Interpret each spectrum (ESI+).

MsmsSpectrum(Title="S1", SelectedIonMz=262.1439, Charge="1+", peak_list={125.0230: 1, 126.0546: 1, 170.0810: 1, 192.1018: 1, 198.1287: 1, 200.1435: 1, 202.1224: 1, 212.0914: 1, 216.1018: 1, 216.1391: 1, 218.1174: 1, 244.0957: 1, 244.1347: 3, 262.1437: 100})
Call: Best ion formula, uncertain: C15H20NO3+. Retention 109 s.
Ranked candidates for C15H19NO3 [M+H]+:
O=C1CC2C(=CCN3C(=O)CC4CCCCC423)CO1: 30%
O=C1C=C2CCN3C(=O)CC4CCCCC43C2CO1: 7%
CC1=C2CC34OC3(C)CC3NC34C(C)CC2OC1=O: 4%
none of these: 59%
Assigned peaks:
262.1437 = C15H20NO3+ precursor
218.1174 = C13H16NO2+ (C2H4O lost)
216.1391 = C14H18NO+ (CH2O2 lost)
216.1018 = C13H14NO2+ (C2H6O lost)
202.1224 = C13H16NO+ (C2H4O2 lost)
200.1435 = C14H18N+ (CH2O3 lost)
198.1287 = C14H16N+ (CH2O2 + H2O lost)
192.1018 = C11H14NO2+ (C4H6O lost)
170.0810 = C8H12NO3+ (C7H8 lost)
126.0546 = C6H8NO2+ (C9H12O lost)
125.0230 = C6H5O3+ (C9H15N lost)

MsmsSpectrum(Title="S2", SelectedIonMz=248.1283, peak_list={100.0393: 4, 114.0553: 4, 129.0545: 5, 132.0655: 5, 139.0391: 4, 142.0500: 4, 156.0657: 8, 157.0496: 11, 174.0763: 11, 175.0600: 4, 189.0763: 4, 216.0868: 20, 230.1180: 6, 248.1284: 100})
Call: Best ion formula, uncertain: C14H18NO3+. Retention 114 s.

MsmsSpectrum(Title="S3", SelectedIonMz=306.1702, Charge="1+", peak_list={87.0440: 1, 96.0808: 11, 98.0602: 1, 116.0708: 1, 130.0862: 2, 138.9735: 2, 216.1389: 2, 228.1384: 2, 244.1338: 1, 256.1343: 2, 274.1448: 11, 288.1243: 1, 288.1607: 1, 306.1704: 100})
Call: C17H24NO4+; most likely C17H23NO4 as [M+H]+. No structure assigned. Retention 116 s.
Ranked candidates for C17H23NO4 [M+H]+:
COC1CC=C2CCN3CCCC4(O)COC(=O)C=C4C23C1: 13%
none of these: 87%
Assigned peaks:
306.1704 = C17H24NO4+ precursor
274.1448 = C16H20NO3+ (CH4O lost)
244.1338 = C15H18NO2+ (C2H6O2 lost)
228.1384 = C15H18NO+ (C2H6O3 lost)
216.1389 = C14H18NO+ (C3H6O3 lost)
130.0862 = C6H12NO2+ (C11H12O2 lost)
116.0708 = C5H10NO2+ (C12H14O2 lost)
98.0602 = C5H8NO+
96.0808 = C6H10N+
87.0440 = C4H7O2+

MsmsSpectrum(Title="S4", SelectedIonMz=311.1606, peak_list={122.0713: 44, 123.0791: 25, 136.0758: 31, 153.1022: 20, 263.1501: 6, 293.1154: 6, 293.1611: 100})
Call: Reads as metal adduct ion. Retention 118 s.

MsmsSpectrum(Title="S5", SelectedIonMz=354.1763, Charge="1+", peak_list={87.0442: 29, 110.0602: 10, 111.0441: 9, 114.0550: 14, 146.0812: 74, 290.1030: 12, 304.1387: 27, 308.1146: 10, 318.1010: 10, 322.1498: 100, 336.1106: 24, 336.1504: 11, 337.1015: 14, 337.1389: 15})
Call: C14H28NO9+; most likely C14H27NO9 as [M+H]+. No structure assigned. Retention 124 s.
Assigned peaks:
322.1498 = C13H24NO8+ (CH4O lost)
304.1387 = C13H22NO7+ (CH6O2 lost)
146.0812 = C6H12NO3+
114.0550 = C5H8NO2+
111.0441 = C6H7O2+
110.0602 = C6H8NO+
87.0442 = C4H7O2+

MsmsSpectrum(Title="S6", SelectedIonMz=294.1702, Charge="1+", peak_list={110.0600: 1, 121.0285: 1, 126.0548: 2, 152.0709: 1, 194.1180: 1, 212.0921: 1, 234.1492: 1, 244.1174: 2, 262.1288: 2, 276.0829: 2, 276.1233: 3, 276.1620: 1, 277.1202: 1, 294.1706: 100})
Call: Best ion formula, uncertain: C16H24NO4+. Retention 128 s.
Assigned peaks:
294.1706 = C16H24NO4+ precursor
234.1492 = C14H20NO2+ (C2H4O2 lost)
212.0921 = C10H14NO4+ (C6H10 lost)
194.1180 = C11H16NO2+ (C5H8O2 lost)
152.0709 = C8H10NO2+ (C8H14O2 lost)
126.0548 = C6H8NO2+ (C10H16O2 lost)
121.0285 = C7H5O2+ (C9H19NO2 lost)
110.0600 = C6H8NO+ (C10H16O3 lost)

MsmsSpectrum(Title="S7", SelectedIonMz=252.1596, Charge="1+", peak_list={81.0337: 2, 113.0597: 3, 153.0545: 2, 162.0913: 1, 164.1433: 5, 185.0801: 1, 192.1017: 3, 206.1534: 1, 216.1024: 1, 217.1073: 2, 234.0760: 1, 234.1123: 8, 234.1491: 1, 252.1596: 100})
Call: Best ion formula, uncertain: C14H22NO3+. Retention 129 s.
Assigned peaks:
252.1596 = C14H22NO3+ precursor
234.1491 = C14H20NO2+ (H2O lost)
206.1534 = C13H20NO+ (CH2O2 lost)
192.1017 = C11H14NO2+ (C3H8O lost)
164.1433 = C11H18N+ (C3H4O3 lost)
162.0913 = C10H12NO+ (C4H10O2 lost)
153.0545 = C8H9O3+ (C6H13N lost)
113.0597 = C6H9O2+ (C8H13NO lost)
81.0337 = C5H5O+ (C9H17NO2 lost)

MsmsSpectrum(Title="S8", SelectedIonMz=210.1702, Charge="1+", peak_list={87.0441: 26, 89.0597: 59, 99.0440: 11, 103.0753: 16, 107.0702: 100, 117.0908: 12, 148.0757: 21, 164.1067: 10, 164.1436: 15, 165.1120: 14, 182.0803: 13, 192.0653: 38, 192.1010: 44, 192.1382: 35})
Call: Best ion formula, uncertain: C9H24NO4+. The call may need more than this one scan. Retention 129 s.
Assigned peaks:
165.1120 = C7H17O4+ (C2H7N lost)
117.0908 = C6H13O2+ (C3H11NO2 lost)
107.0702 = C4H11O3+ (C5H13NO lost)
103.0753 = C5H11O2+ (C4H13NO2 lost)
99.0440 = C5H7O2+ (C4H17NO2 lost)
89.0597 = C4H9O2+ (C5H15NO2 lost)
87.0441 = C4H7O2+ (C5H17NO2 lost)

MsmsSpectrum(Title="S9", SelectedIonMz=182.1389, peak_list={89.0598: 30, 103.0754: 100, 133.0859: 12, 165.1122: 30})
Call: Likely Triethylene glycol monomethyl ether, COCCOCCOCCO (C7H16O4, [M+NH4]+). Class: Organooxygen compounds. Retention 132 s.
Ranked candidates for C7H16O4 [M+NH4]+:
Triethylene glycol monomethyl ether, COCCOCCOCCO: 80%
none of these: 20%
Assigned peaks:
165.1122 = C7H17O4+ (NH3 lost)
133.0859 = C6H13O3+ (CH7NO lost)
103.0754 = C5H11O2+ (piece *CCOCCOC)
89.0598 = C4H9O2+ (C3H11NO2 lost)

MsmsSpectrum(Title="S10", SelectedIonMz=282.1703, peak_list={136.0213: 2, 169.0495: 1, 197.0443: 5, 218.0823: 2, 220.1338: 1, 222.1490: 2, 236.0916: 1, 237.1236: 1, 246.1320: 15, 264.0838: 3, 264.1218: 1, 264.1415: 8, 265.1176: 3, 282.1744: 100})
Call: Neutral losses: C2H4O2 to 222.1490. Small ions: 169.0495 C8H9O4+. Retention 133 s.

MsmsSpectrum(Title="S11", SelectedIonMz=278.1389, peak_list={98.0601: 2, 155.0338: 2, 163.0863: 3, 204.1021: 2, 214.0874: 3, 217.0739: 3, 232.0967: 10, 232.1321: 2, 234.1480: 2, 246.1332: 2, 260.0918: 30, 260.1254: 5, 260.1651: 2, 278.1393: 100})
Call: Ion formula C15H20NO4+; adduct and structure open. Retention 134 s.

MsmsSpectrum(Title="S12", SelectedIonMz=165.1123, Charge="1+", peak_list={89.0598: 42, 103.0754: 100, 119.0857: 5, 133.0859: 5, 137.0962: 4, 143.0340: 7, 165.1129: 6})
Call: Likely Triethylene glycol monomethyl ether, COCCOCCOCCO (C7H16O4, [M+H]+). Retention 135 s.
Ranked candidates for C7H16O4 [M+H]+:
Triethylene glycol monomethyl ether, COCCOCCOCCO: 73%
none of these: 27%
Assigned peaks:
165.1129 = C7H17O4+ precursor
133.0859 = C6H13O3+ (CH4O lost)
103.0754 = C5H11O2+ (piece *CCOCCOC)
89.0598 = C4H9O2+ (C3H8O2 lost)

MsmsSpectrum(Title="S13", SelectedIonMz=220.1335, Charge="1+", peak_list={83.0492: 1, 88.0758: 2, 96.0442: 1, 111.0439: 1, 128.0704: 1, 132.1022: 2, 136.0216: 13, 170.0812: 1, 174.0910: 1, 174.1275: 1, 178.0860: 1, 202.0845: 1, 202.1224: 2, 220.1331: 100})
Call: C13H18NO2+; most likely C13H17NO2 as [M+H]+. No structure assigned. Retention 137 s.

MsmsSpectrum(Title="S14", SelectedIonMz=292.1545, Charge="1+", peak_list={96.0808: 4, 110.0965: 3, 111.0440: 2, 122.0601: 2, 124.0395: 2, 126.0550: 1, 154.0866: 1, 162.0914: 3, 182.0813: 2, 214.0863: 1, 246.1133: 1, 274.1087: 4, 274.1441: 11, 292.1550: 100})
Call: C16H22NO4+; most likely C16H21NO4 as [M+H]+. No structure assigned. Retention 139 s.
Assigned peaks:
292.1550 = C16H22NO4+ precursor
274.1441 = C16H20NO3+ (H2O lost)
246.1133 = C14H16NO3+ (C2H6O lost)
214.0863 = C13H12NO2+ (C3H10O2 lost)
182.0813 = C9H12NO3+ (C7H10O lost)
162.0914 = C10H12NO+ (C6H10O3 lost)
154.0866 = C8H12NO2+ (C8H10O2 lost)
126.0550 = C6H8NO2+ (C10H14O2 lost)
124.0395 = C6H6NO2+ (C10H16O2 lost)
122.0601 = C7H8NO+ (C9H14O3 lost)
111.0440 = C6H7O2+ (C10H15NO2 lost)
110.0965 = C7H12N+ (C9H10O4 lost)
96.0808 = C6H10N+ (C10H12O4 lost)

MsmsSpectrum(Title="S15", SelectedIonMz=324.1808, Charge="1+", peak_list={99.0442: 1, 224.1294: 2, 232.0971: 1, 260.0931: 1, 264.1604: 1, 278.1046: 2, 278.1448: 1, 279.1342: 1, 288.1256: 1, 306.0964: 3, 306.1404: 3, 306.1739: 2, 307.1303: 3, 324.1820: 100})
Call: Best ion formula, uncertain: C17H26NO5+. A better scan would help confirm this. Retention 139 s.

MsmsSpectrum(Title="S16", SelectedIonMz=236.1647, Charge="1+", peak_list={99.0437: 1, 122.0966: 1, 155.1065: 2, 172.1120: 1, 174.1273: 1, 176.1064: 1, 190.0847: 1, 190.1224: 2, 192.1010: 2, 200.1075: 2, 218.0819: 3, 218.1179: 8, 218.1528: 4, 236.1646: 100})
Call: Best ion formula, uncertain: C14H22NO2+. Retention 142 s.

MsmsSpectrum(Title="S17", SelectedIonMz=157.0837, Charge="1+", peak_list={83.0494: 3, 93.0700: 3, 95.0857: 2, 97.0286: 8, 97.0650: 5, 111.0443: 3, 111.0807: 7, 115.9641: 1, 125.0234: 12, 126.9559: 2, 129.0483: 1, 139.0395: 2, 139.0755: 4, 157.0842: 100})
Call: Best ion formula, uncertain: C6H14NaO3+. Another ion of the same compound would help confirm this. Retention 144 s.

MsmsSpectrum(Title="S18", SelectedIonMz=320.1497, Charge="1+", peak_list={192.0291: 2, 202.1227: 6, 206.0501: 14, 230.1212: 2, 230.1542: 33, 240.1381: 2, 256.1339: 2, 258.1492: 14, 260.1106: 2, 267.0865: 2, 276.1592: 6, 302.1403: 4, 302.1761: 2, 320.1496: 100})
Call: C17H22NO5+; most likely C17H21NO5 as [M+H]+. No structure assigned. Retention 147 s.
Assigned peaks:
320.1496 = C17H22NO5+ precursor
276.1592 = C16H22NO3+ (CO2 lost)
258.1492 = C16H20NO2+ (CH2O3 lost)
256.1339 = C16H18NO2+ (CH2O2 + H2O lost)
240.1381 = C16H18NO+ (CH4O4 lost)
230.1542 = C15H20NO+ (C2H2O4 lost)
202.1227 = C13H16NO+ (C4H6O4 lost)
192.0291 = C9H6NO4+ (C8H16O lost)

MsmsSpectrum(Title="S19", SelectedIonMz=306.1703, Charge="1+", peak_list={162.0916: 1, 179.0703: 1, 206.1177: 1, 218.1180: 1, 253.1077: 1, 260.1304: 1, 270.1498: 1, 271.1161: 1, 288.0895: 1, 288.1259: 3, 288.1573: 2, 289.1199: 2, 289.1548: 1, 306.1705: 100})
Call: Best ion formula, uncertain: C17H24NO4+. Retention 149 s.
Assigned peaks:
306.1705 = C17H24NO4+ precursor
270.1498 = C17H20NO2+ (2 H2O lost)
218.1180 = C13H16NO2+ (C4H8O2 lost)
206.1177 = C12H16NO2+ (C5H8O2 lost)
179.0703 = C10H11O3+ (C7H13NO lost)
162.0916 = C10H12NO+ (C7H12O3 lost)

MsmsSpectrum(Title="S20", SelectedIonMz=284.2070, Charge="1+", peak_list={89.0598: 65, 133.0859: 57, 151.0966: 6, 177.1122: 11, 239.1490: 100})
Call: Tentatively 3,6,9,12,15-Pentaoxaheptadecan-1-ol, CCOCCOCCOCCOCCOCCO (C12H26O6, [M+NH4]+). Class: Organooxygen compounds. Retention 151 s.
Ranked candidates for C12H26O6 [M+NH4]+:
3,6,9,12,15-Pentaoxaheptadecan-1-ol, CCOCCOCCOCCOCCOCCO: 55%
none of these: 45%
Assigned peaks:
239.1490 = C10H23O6+ (C2H7N lost)
151.0966 = C6H15O4+ (C6H15NO2 lost)
133.0859 = C6H13O3+ (C6H17NO3 lost)
89.0598 = C4H9O2+ (C8H21NO4 lost)

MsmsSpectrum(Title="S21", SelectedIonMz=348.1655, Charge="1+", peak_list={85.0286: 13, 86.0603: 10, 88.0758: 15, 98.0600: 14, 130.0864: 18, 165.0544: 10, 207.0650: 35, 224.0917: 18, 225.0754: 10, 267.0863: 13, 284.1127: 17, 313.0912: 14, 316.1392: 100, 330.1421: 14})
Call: C15H26NO8+; most likely C15H25NO8 as [M+H]+. No structure assigned. Retention 152 s.
Assigned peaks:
316.1392 = C14H22NO7+ (CH4O lost)
284.1127 = C13H18NO6+ (C2H8O2 lost)
267.0863 = C13H15O6+ (C2H11NO2 lost)
165.0544 = C9H9O3+ (C6H17NO5 lost)
130.0864 = C6H12NO2+
98.0600 = C5H8NO+
88.0758 = C4H10NO+
86.0603 = C4H8NO+
85.0286 = C4H5O2+

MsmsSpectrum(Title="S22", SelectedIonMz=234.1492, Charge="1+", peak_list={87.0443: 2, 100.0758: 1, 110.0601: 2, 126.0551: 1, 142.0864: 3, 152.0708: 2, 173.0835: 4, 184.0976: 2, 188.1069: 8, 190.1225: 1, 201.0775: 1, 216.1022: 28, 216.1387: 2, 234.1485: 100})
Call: Best ion formula, uncertain: C14H20NO2+. Retention 152 s.

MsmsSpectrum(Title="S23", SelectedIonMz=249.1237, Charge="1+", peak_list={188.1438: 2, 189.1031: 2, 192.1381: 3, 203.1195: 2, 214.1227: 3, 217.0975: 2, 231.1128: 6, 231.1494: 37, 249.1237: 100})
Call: Ion formula C13H17N2O3+; adduct and structure open. Retention 156 s.

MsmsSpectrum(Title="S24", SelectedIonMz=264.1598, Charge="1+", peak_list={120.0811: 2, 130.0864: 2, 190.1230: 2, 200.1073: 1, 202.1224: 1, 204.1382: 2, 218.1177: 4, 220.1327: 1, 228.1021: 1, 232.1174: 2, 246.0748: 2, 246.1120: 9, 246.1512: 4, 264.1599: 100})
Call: Ion formula C15H22NO3+; adduct and structure open. Retention 157 s.
Assigned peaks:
264.1599 = C15H22NO3+ precursor
220.1327 = C13H18NO2+ (C2H4O lost)
218.1177 = C13H16NO2+ (C2H6O lost)
204.1382 = C13H18NO+ (C2H4O2 lost)
202.1224 = C13H16NO+ (C2H6O2 lost)
200.1073 = C13H14NO+ (C2H8O2 lost)
190.1230 = C12H16NO+ (C3H6O2 lost)
130.0864 = C6H12NO2+ (C9H10O lost)
120.0811 = C8H10N+ (C7H12O3 lost)

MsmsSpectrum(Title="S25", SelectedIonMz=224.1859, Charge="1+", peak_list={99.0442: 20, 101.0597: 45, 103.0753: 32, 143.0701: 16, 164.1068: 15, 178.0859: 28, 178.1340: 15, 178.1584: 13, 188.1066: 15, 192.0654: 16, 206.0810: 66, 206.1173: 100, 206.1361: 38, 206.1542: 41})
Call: Best ion formula, uncertain: C10H26NO4+. The call may need more than this one scan. Retention 160 s.

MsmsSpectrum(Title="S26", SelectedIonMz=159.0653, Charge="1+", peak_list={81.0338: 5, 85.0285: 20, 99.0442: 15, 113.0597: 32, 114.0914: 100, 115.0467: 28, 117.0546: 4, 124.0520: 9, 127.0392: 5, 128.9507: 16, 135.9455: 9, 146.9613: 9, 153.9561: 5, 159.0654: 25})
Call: C7H11O4+; most likely C7H10O4 as [M+H]+. No structure assigned. Some main peaks are unassigned, so the spectrum may be mixed. Retention 160 s.

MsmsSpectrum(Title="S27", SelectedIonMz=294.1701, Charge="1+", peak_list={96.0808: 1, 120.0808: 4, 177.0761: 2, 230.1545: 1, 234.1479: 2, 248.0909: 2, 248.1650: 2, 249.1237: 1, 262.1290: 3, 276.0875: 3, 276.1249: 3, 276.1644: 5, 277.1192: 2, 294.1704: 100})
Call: Best ion formula, uncertain: C16H24NO4+. Retention 161 s.
Assigned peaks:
294.1704 = C16H24NO4+ precursor
248.1650 = C15H22NO2+ (CH2O2 lost)
230.1545 = C15H20NO+ (CH2O2 + H2O lost)
120.0808 = C8H10N+ (C8H14O4 lost)
96.0808 = C6H10N+ (C10H14O4 lost)

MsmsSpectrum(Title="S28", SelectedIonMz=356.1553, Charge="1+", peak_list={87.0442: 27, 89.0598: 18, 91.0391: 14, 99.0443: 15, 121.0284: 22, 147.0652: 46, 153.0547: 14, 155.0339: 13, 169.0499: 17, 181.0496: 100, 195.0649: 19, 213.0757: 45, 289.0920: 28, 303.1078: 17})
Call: C13H26NO10+; most likely C13H22O10 as [M+NH4]+. No structure assigned. Retention 162 s.
Assigned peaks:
303.1078 = C13H19O8+ (2 H2O + NH3 lost)
289.0920 = C12H17O8+ (CH9NO2 lost)
213.0757 = C10H13O5+ (C3H13NO5 lost)
195.0649 = C10H11O4+ (C3H15NO6 lost)
181.0496 = C9H9O4+ (C4H17NO6 lost)
169.0499 = C8H9O4+ (C5H17NO6 lost)
155.0339 = C7H7O4+
153.0547 = C8H9O3+
147.0652 = C6H11O4+
121.0284 = C7H5O2+
99.0443 = C5H7O2+
91.0391 = C3H7O3+
89.0598 = C4H9O2+
87.0442 = C4H7O2+

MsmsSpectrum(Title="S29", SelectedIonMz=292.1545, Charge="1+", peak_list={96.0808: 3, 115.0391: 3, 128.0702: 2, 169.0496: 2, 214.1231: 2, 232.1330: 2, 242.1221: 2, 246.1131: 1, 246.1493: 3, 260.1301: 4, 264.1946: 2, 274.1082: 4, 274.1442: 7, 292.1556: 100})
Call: C16H22NO4+; most likely C16H21NO4 as [M+H]+. No structure assigned. Retention 167 s.
Assigned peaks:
292.1556 = C16H22NO4+ precursor
274.1442 = C16H20NO3+ (H2O lost)
246.1493 = C15H20NO2+ (CH2O2 lost)
246.1131 = C14H16NO3+ (C2H6O lost)
232.1330 = C14H18NO2+ (C2H4O2 lost)
214.1231 = C14H16NO+ (C2H6O3 lost)
169.0496 = C8H9O4+ (C8H13N lost)
128.0702 = C6H10NO2+ (C10H12O2 lost)
115.0391 = C5H7O3+ (C11H15NO lost)
96.0808 = C6H10N+ (C10H12O4 lost)

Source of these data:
Source given for the study: environmental samples
Mass spectrometer: Q Exactive
Preparation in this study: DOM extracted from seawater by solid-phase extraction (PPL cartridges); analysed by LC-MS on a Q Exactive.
Setting: coral reef
Material: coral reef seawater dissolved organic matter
Method: Q Exactive LC-MS
Extract: solid-phase extraction (PPL)
Dataset: DOM - Curacao Coral Reef
